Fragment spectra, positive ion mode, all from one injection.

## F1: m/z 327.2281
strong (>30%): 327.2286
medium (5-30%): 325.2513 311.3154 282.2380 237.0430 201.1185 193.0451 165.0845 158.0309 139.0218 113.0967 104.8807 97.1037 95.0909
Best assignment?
The ion is C20H32NaO2+. Another ion of the same compound would help confirm this. Retention time: 10.7 min.

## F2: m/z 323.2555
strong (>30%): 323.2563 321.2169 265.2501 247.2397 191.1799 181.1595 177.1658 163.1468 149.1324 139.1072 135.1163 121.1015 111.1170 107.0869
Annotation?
Tentative composition C20H35O3+. Retention time: 10.3 min.
Peak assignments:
m/z 111.1170 C8H15+
m/z 121.1015 C9H13+
m/z 135.1163 C10H15+ (C10H20O3 lost)
m/z 149.1324 C11H17+ (C9H18O3 lost)
m/z 163.1468 C12H19+ (C8H16O3 lost)
m/z 247.2397 C18H31+ (C2H4O3 lost)
m/z 265.2501 C18H33O+ (C2H2O2 lost)
m/z 323.2563 C20H35O3+ (precursor)

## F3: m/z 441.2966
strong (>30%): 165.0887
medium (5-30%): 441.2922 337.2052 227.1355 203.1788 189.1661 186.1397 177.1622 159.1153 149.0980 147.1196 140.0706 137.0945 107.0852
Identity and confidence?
Low-mass fragments fit 140.0706 C7H10NO2+, 107.0852 C8H11+. Formula: undetermined. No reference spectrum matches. Retention time: 10.8 min.

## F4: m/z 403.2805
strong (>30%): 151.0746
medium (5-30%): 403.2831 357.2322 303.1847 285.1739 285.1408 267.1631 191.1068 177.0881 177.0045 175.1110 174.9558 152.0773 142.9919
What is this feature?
Tentative composition C25H39O4+. This scan alone may not settle the call. Retention time: 11.2 min.
Peak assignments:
m/z 151.0746 C9H11O2+
m/z 175.1110 C12H15O+
m/z 191.1068 C12H15O2+
m/z 403.2831 C25H39O4+ (precursor)

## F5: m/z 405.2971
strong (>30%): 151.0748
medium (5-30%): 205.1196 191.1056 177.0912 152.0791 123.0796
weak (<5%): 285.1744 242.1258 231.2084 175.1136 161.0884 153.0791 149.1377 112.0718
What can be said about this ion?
Tentative composition C25H41O4+. Another ion of the same compound would help confirm this. Retention time: 11.1 min.
Peak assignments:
m/z 123.0796 C8H11O+
m/z 151.0748 C9H11O2+
m/z 177.0912 C11H13O2+
m/z 191.1056 C12H15O2+
m/z 205.1196 C13H17O2+

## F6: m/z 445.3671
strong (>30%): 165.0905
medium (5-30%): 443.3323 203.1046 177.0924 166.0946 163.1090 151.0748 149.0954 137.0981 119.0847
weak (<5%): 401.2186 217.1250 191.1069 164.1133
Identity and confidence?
Likely formula C29H48O3 ([M+H]+, ion C29H49O3+). Retention time: 11.3 min.
Peak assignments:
m/z 119.0847 C9H11+
m/z 149.0954 C10H13O+
m/z 151.0748 C9H11O2+
m/z 165.0905 C10H13O2+
m/z 191.1069 C12H15O2+
m/z 203.1046 C13H15O2+

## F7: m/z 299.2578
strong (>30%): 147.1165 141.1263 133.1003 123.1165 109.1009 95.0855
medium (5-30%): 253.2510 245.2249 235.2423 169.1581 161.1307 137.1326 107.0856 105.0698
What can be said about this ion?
Tentative composition C18H35O3+. Likely class: Fatty Acyls. Retention time: 10.7 min.
Peak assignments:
m/z 95.0855 C7H11+
m/z 105.0698 C8H9+ (C10H26O3 lost)
m/z 107.0856 C8H11+ (C10H24O3 lost)
m/z 109.1009 C8H13+ (C10H22O3 lost)
m/z 123.1165 C9H15+ (C9H20O3 lost)
m/z 133.1003 C10H13+ (C8H22O3 lost)
m/z 137.1326 C10H17+ (C8H18O3 lost)
m/z 141.1263 C9H17O+ (C9H18O2 lost)
m/z 147.1165 C11H15+ (C7H20O3 lost)
m/z 161.1307 C12H17+ (C6H18O3 lost)
m/z 169.1581 C11H21O+ (C7H14O2 lost)
m/z 235.2423 C17H31+ (CH2O2 + H2O lost)
m/z 245.2249 C18H29+ (3 H2O lost)
m/z 253.2510 C17H33O+ (CH2O2 lost)

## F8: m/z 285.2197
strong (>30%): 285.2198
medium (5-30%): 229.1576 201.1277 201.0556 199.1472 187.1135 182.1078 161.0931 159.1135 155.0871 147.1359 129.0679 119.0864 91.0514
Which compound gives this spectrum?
Tentative composition C20H29O+. Retention time: 11.1 min.

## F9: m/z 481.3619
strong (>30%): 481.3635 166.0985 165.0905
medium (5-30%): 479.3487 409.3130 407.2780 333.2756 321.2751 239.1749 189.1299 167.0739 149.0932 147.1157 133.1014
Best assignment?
Low-mass fragments fit 147.1157 C11H15+, 133.1014 C10H13+. Formula: undetermined. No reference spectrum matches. Retention time: 10.8 min.

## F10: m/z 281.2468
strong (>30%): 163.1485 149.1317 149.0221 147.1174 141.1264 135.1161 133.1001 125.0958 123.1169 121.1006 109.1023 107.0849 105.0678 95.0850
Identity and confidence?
Tentative composition C18H33O2+. Retention time: 10.7 min.
Peak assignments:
m/z 95.0850 C7H11+ (C11H22O2 lost)
m/z 107.0849 C8H11+ (C10H22O2 lost)
m/z 121.1006 C9H13+ (C9H20O2 lost)
m/z 123.1169 C9H15+ (C9H18O2 lost)
m/z 125.0958 C8H13O+ (C10H20O lost)
m/z 133.1001 C10H13+ (C8H20O2 lost)
m/z 135.1161 C10H15+ (C8H18O2 lost)
m/z 141.1264 C9H17O+ (C9H16O lost)
m/z 149.1317 C11H17+ (C7H16O2 lost)
m/z 163.1485 C12H19+ (C6H14O2 lost)

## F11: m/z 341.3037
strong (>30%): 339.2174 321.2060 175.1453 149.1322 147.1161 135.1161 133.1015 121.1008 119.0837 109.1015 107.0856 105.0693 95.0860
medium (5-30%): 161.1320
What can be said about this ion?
Likely formula C21H40O3 ([M+H]+, ion C21H41O3+). Retention time: 10.6 min.
Peak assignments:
m/z 95.0860 C7H11+
m/z 105.0693 C8H9+
m/z 107.0856 C8H11+
m/z 109.1015 C8H13+
m/z 119.0837 C9H11+
m/z 121.1008 C9H13+
m/z 133.1015 C10H13+
m/z 135.1161 C10H15+
m/z 147.1161 C11H15+ (C10H26O3 lost)
m/z 149.1322 C11H17+ (C10H24O3 lost)
m/z 161.1320 C12H17+ (C9H24O3 lost)

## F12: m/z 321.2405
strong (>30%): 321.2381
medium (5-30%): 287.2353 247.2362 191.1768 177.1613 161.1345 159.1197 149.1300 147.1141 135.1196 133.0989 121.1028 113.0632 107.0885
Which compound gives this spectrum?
Tentative composition C18H34NaO3+. Another ion of the same compound would help confirm this. Retention time: 10.6 min.

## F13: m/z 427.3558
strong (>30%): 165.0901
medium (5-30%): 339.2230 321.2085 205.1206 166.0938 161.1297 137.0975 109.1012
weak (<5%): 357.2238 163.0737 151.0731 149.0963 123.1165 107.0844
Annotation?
Tentative composition C29H47O2+. Retention time: 10.5 min.
Peak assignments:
m/z 109.1012 C8H13+
m/z 149.0963 C10H13O+
m/z 151.0731 C9H11O2+
m/z 165.0901 C10H13O2+
m/z 205.1206 C13H17O2+
Structure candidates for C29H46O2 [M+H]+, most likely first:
CC(C)=CCCC(C)=CCCC(C)CCCC1(C)CCc2c(C)c(O)c(C)c(C)c2O1 (45%)
CC(C)=CCCC(C)=CCCC(C)=CCCC(C)CCc1c(C)c(O)c(C)c(C)c1O (4%)
other (51%)

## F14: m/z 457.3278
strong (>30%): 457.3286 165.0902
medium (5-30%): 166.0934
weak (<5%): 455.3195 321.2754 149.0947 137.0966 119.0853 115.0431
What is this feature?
Tentative composition C29H45O4+. This scan alone may not settle the call. Retention time: 10.4 min.
Peak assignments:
m/z 137.0966 C9H13O+
m/z 165.0902 C10H13O2+
m/z 457.3286 C29H45O4+ (precursor)

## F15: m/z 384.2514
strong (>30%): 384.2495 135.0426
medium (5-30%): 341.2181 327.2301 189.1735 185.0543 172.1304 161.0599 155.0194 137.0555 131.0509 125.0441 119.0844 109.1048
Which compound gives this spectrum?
Tentative composition C24H34NO3+. Much of the strong signal is not assigned to this ion. Retention time: 11.0 min.

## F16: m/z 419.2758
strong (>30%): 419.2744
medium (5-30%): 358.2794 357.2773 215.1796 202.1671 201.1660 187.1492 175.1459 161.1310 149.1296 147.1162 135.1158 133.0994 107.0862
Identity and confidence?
Tentative composition C25H39O5+. Retention time: 10.3 min.

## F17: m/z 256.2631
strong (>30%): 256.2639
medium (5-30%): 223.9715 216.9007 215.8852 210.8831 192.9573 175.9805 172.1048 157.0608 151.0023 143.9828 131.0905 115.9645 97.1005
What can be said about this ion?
Tentative composition C16H34NO+. This spectrum alone may not be enough to confirm it. Much of the strong signal is not assigned to this ion. Retention time: 11.4 min.

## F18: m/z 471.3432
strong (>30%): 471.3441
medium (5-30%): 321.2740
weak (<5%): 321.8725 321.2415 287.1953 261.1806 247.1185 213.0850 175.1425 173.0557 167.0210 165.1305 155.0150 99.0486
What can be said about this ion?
The ion is C30H47O4+. This scan alone may not settle the call. Retention time: 10.9 min.

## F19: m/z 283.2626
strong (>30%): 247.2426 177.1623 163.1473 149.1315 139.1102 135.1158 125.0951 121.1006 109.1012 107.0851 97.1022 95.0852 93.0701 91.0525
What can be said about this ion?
Tentative composition C18H35O2+. This scan alone may not settle the call. Retention time: 10.7 min.
Peak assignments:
m/z 91.0525 C7H7+ (C11H28O2 lost)
m/z 93.0701 C7H9+ (C11H26O2 lost)
m/z 95.0852 C7H11+ (C11H24O2 lost)
m/z 107.0851 C8H11+ (C10H24O2 lost)
m/z 109.1012 C8H13+ (C10H22O2 lost)
m/z 121.1006 C9H13+ (C9H22O2 lost)
m/z 125.0951 C8H13O+ (C10H22O lost)
m/z 135.1158 C10H15+ (C8H20O2 lost)
m/z 139.1102 C9H15O+ (C9H20O lost)
m/z 149.1315 C11H17+ (C7H18O2 lost)
m/z 247.2426 C18H31+ (2 H2O lost)

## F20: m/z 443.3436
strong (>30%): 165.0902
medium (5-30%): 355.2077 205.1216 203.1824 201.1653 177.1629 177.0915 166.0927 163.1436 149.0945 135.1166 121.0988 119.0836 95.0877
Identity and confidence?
Low-mass fragments fit 135.1166 C10H15+. Formula: undetermined. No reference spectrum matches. Retention time: 10.9 min.

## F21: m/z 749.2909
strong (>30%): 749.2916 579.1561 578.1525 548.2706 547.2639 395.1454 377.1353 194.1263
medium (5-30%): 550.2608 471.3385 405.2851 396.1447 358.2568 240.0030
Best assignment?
Tentative composition C42H46NaO11+. Retention time: 10.9 min.
Peak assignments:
m/z 579.1561 C32H28NaO9+ (C10H18O2 lost)
m/z 749.2916 C42H46NaO11+ (precursor)
Structure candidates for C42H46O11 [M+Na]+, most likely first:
Paradisin A, CC(=CCOc1c2ccoc2cc2oc(=O)ccc12)CCC(OC(C)(C)C(O)CCC(C)=CCOc1c2ccoc2cc2oc(=O)ccc12)C(C)(C)O (30%)
CC(=CCOc1c2c(cc3occc13)OC1(C=C2)OC(CCC(C)=CCOc2c3ccoc3cc3oc(=O)ccc23)C(C)(C)O1)CCC(O)C(C)(C)O (15%)
other (55%)

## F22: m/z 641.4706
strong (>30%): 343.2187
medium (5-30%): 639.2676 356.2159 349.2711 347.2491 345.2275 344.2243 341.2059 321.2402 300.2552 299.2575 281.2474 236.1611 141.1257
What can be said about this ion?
Tentative formulas, best first: C35H65N2O8+ (93% of fragment height). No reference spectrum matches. Retention time: 10.7 min.

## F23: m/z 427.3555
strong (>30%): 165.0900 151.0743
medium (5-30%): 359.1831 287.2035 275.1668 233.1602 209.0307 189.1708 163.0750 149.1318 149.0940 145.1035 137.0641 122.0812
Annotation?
Tentative composition C29H47O2+. Retention time: 11.0 min.
Peak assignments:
m/z 149.0940 C10H13O+
m/z 149.1318 C11H17+
m/z 151.0743 C9H11O2+
m/z 163.0750 C10H11O2+
m/z 165.0900 C10H13O2+

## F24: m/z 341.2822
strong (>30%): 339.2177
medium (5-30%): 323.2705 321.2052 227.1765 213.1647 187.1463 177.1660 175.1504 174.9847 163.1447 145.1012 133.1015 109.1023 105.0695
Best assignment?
The ion is C24H37O+. Much of the strong signal is not assigned to this ion. Retention time: 10.3 min.

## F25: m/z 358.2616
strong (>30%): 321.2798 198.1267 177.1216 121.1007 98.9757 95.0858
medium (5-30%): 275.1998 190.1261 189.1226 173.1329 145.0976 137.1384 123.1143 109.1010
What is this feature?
Low-mass fragments fit 121.1007 C9H13+, 109.1010 C8H13+, 95.0858 C7H11+. Formula: undetermined. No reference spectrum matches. Retention time: 10.9 min.

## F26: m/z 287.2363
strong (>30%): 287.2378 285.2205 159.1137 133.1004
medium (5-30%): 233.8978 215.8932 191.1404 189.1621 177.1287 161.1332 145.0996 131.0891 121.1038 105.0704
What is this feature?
The ion is C20H31O+. Retention time: 11.4 min.

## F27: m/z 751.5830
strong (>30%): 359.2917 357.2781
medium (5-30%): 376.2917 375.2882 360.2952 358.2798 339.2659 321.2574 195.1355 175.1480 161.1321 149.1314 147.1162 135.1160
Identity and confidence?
Tentatively CC(CCC(=O)O)C1CCC2C3CCC4CC(OC(=O)CCC(C)C5CCC6C7CCC8CC(O)CCC8(C)C7CC(O)C56C)CCC4(C)C3CCC12C or a related isomer (C48H78O6, [M+H]+). Likely class: Steroids and steroid derivatives. Retention time: 10.3 min.
Peak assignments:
m/z 135.1160 C10H15+
m/z 147.1162 C11H15+
m/z 149.1314 C11H17+
m/z 161.1321 C12H17+
m/z 175.1480 C13H19+
m/z 195.1355 C12H19O2+
m/z 321.2574 C24H33+
m/z 339.2659 C24H35O+
m/z 357.2781 C24H37O2+
m/z 359.2917 C24H39O2+
m/z 375.2882 C24H39O3+
Structure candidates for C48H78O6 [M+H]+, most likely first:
CC(CCC(=O)O)C1CCC2C3CCC4CC(OC(=O)CCC(C)C5CCC6C7CC(O)C8CC(O)CCC8(C)C7CCC56C)CCC4(C)C3CCC12C (12%)
CC(CCC(=O)OC1CCC2(C)C(CCC3C2CC(O)C2(C)C(C(C)CCC(=O)O)CCC32)C1)C1CCC2C3CCC4CC(O)CCC4(C)C3CCC12C (9%)
CC(CCC(=O)O)C1CCC2C3CCC4CC(OC(=O)CCC(C)C5CCC6C7CCC8CC(O)CCC8(C)C7CC(O)C56C)CCC4(C)C3CCC12C (8%)
CC(CCC(=O)OC1CCC2(C)C(C1)CC(O)C1C2CCC2(C)C(C(C)CCC(=O)O)CCC12)C1CCC2C3CCC4CC(O)CCC4(C)C3CCC12C (in silico) (6%)
CC(CCC(=O)O)C1CCC2C3CCC4CC(OC(=O)CCC(C)C5CCC6C7C(O)CC8CC(O)CCC8(C)C7CCC56C)CCC4(C)C3CCC12C (5%)
other (60%)

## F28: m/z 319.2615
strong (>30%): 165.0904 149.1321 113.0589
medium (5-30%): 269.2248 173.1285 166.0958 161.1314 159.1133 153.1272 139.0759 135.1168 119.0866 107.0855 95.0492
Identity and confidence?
Tentative composition C21H35O2+. Retention time: 10.5 min.
Peak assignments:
m/z 95.0492 C6H7O+
m/z 107.0855 C8H11+
m/z 113.0589 C6H9O2+
m/z 135.1168 C10H15+ (C11H20O2 lost)
m/z 139.0759 C8H11O2+ (C13H24 lost)
m/z 149.1321 C11H17+ (C10H18O2 lost)
m/z 153.1272 C10H17O+ (C11H18O lost)
m/z 161.1314 C12H17+ (C9H18O2 lost)
m/z 165.0904 C10H13O2+ (C11H22 lost)
m/z 269.2248 C20H29+ (CH6O2 lost)
Structure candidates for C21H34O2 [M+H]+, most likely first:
3alpha-hydroxy-5alpha-pregnan-20-one, CC(=O)C1CCC2C3CCC4CC(O)CCC4(C)C3CCC12C (25%)
CC(=O)OC1CCC2C3CCC4CCCCC4(C)C3CCC12C (7%)
other (68%)

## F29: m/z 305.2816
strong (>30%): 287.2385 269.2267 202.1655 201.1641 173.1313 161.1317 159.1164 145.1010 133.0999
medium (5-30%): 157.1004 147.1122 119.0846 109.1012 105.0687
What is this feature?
Tentative composition C21H37O+. Another ion of the same compound would help confirm this. Much of the strong signal is not assigned to this ion. Retention time: 10.6 min.

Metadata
Sample origin: Homo sapiens
MS platform: maXis
Study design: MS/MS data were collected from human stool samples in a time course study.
Material: stool
Method: maXis instrument, MS/MS
Project: Human Stool Study from Human Stool
Repository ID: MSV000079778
